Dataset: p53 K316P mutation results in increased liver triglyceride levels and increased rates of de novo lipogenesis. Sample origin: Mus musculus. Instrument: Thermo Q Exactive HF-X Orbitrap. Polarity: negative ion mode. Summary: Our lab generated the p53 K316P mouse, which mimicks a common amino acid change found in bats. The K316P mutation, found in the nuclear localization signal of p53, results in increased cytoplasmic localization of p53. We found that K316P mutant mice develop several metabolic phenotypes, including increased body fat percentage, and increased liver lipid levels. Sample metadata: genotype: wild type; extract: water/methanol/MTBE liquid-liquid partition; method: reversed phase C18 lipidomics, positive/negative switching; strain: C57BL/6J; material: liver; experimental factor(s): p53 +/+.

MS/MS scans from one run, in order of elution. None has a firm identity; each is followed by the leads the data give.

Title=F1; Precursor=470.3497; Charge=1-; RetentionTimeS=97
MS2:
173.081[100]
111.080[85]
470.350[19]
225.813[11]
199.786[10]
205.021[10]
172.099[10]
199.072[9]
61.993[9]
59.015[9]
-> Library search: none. Formula: undetermined. By mass alone: 172.099 C8H14NO3-, 59.015 C2H3O2-.

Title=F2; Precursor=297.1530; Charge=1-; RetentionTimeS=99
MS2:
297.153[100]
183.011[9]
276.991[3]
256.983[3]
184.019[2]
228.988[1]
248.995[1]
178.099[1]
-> Tentative composition C16H25O3S-. This scan alone may not settle the call.

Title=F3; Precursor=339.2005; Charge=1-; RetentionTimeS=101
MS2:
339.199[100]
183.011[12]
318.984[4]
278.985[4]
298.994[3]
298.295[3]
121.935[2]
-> Likely formula C19H32O3S ([M-H]-, ion C19H31O3S-).

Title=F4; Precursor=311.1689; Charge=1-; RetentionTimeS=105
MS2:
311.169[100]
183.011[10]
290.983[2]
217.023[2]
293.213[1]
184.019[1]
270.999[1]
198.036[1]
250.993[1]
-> Likely formula C17H28O3S ([M-H]-, ion C17H27O3S-).

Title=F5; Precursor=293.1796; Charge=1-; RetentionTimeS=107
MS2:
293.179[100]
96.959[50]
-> Likely formula C14H30O4S ([M-H]-, ion C14H29O4S-).

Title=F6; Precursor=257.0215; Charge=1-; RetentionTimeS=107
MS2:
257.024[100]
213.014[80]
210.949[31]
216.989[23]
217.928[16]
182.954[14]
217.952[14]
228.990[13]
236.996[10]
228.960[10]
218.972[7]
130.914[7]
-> Probably not a sample metabolite as such: nickel adduct ion, NiC6H16N2O3Cl-. This scan alone may not settle the call. Confidence 0.71.

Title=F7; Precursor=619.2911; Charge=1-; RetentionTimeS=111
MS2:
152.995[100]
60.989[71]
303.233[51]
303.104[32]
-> Tentative composition C29H48O12P-. This scan alone may not settle the call.

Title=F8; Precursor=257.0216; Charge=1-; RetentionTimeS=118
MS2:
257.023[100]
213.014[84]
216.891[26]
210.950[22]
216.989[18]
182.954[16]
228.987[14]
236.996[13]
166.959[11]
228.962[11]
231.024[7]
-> Probably not a sample metabolite as such: nickel adduct ion, NiC6H16N2O3Cl-. Confidence 0.73.

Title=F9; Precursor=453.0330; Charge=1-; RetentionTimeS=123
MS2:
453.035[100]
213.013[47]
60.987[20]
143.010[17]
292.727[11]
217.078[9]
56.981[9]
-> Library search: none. Candidate ion formulas, none certain: C20H13N4O5S2- (score 0.09, explains 87%).

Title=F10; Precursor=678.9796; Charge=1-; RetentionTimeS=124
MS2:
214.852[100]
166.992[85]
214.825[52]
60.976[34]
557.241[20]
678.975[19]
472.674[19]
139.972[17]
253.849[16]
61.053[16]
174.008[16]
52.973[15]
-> Likely inorganic or metal-containing ion. Confidence 0.65.

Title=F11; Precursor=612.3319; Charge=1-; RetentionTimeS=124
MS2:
327.233[100] C15H36O5P-
283.244[58] C21H31-
338.151[36]
251.212[35]
340.812[33]
315.057[32]
50.935[29]
-> Probably LPC 22:6, C30H50NO7P, as [M+HCOO]-. Confidence 0.75.

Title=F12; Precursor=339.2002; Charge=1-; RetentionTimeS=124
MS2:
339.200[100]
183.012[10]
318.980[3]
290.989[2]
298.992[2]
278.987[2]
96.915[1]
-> Likely formula C19H32O3S ([M-H]-, ion C19H31O3S-).

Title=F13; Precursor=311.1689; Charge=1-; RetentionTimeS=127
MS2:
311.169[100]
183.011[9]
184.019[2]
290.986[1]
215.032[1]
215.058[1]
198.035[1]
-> Ion formula C17H27O3S-; adduct and structure open. This scan alone may not settle the call.

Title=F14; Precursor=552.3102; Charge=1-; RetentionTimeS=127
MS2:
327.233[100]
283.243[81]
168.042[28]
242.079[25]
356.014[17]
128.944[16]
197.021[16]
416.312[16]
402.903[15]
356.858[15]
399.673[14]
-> Tentative composition C29H47NO7P-. This ion alone may not settle the call.

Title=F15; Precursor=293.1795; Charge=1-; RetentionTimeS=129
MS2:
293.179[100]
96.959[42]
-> Likely formula C14H30O4S ([M-H]-, ion C14H29O4S-).

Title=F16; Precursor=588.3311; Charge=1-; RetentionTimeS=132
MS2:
303.233[100] C20H31O2-
215.153[100]
60.890[23]
181.791[14]
138.045[11]
-> Probably LPC 20:4, C28H50NO7P, as [M+HCOO]-. Confidence 0.78.

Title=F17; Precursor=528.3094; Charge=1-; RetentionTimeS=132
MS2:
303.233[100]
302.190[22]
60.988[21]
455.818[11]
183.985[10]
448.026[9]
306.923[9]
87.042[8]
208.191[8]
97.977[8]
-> Tentative composition C27H47NO7P-. This ion alone may not settle the call.

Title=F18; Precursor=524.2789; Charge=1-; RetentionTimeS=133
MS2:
327.233[100] C22H31O2- (loss of C5H12NO5P)
283.245[53] C21H31-
60.988[40]
453.503[20]
56.008[19]
230.222[18]
300.185[18]
172.046[18]
-> Tentatively the lipid LPE 22:6 (C27H44NO7P, [M-H]-). Confidence 0.63.

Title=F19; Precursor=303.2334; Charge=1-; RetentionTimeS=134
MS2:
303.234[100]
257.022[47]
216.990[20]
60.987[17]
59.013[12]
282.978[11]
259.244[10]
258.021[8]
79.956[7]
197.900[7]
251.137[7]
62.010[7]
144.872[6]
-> Ion formula C20H31O2-; adduct and structure open. Possibly formed in the source.

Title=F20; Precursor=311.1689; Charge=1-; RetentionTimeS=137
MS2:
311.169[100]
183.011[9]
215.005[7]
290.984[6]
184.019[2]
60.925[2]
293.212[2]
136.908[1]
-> Likely formula C17H28O3S ([M-H]-, ion C17H27O3S-).

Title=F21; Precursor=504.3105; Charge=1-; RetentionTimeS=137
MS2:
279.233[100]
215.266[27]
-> Tentative composition C25H47NO7P-.

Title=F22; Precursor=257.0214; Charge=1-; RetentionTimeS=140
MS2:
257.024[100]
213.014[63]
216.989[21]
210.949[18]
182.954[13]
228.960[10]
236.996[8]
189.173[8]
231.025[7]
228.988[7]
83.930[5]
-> Probably not a sample metabolite as such: nickel adduct ion, NiC6H16N2O3Cl-. Confidence 0.73.

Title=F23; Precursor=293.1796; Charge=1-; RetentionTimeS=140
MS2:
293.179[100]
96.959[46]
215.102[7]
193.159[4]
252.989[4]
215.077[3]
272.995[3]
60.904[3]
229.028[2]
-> Likely formula C14H30O4S ([M-H]-, ion C14H29O4S-).

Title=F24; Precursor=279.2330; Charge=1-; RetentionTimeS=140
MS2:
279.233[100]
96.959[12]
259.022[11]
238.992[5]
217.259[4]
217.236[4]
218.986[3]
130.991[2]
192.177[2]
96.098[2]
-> Tentative composition C18H31O2-. This scan alone may not settle the call.

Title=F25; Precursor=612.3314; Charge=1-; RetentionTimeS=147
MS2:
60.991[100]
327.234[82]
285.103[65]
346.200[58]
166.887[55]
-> Tentative composition C31H51NO9P-.
